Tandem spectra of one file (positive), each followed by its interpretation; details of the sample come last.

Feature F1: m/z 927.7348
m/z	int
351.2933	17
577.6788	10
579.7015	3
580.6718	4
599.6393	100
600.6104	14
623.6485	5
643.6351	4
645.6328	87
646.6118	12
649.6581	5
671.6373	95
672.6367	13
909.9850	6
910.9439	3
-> The ion is C59H100NaO6+. A better scan would help confirm this. RT 70.2 min.

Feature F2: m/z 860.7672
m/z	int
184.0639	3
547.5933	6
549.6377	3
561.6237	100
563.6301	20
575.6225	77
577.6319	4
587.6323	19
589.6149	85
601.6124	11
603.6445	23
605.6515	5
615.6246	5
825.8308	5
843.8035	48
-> The ion is C54H102NO6+. A better scan would help confirm this. RT 70.2 min.

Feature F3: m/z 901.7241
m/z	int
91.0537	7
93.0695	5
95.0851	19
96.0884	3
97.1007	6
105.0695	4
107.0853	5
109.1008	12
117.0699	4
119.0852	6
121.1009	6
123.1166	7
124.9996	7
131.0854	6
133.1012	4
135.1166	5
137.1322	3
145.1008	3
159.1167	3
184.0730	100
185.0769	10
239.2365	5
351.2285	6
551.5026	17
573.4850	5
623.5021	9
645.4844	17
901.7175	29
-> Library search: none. Formula: undetermined. Fragments with one fitting formula: 131.0854 C10H11+, 123.1166 C9H15+, 121.1009 C9H13+, 119.0852 C9H11+, 109.1008 C8H13+, 97.1007 C7H13+, 95.0851 C7H11+, 93.0695 C7H9+, 91.0537 C7H7+. RT 70.3 min.

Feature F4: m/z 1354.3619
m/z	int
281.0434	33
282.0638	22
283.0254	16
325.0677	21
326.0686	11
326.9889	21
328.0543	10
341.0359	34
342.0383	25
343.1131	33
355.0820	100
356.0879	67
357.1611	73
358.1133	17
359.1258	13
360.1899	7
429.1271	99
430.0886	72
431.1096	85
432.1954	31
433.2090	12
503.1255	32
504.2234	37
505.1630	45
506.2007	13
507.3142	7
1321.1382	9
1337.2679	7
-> Reads as siloxane background ion. A better scan would help confirm this. (p = 0.93). RT 70.4 min.

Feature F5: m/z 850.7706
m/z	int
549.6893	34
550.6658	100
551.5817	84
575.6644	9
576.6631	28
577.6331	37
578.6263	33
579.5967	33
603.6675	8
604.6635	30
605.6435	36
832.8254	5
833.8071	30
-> Tentative composition C53H102NO6+. What was isolated is the M+2 isotope of that ion. RT 70.4 min.

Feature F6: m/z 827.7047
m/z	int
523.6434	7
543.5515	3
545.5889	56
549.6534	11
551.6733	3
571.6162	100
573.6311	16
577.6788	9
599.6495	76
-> C51H96NaO6+; most likely C51H96O6 as [M+Na]+. No structure assigned. Likely class: Glycerolipids. A better scan would help confirm this. (p = 0.92). RT 70.5 min.
Assigned peaks: 599.6495 C43H83+; 573.6311 C41H81+

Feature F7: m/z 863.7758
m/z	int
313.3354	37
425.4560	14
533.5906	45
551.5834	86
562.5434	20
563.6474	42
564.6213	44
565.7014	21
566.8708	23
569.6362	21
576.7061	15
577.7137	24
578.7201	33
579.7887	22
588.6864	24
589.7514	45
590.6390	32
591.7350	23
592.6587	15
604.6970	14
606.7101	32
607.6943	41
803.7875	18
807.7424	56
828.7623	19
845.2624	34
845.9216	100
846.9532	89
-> Tentative composition C53H103N2O6+. Another ion of the same compound would help confirm this. RT 70.5 min.

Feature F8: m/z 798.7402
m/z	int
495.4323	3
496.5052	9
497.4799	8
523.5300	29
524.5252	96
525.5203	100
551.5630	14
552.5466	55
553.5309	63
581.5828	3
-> Tentative composition C49H98NO6+. What was isolated is the M+2 isotope of that ion. RT 70.5 min.

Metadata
Source: Homo sapiens
MS platform: LTQ Orbitrap Velos
Study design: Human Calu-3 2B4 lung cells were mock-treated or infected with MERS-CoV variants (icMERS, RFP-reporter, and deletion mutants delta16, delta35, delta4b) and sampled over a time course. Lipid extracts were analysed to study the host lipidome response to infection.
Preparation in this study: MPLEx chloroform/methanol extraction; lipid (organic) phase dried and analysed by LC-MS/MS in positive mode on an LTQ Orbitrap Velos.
Sample: material: Calu-3 2B4 cells; treatment: mock infection; method: lipidomics, positive mode; time: 18 hours
Data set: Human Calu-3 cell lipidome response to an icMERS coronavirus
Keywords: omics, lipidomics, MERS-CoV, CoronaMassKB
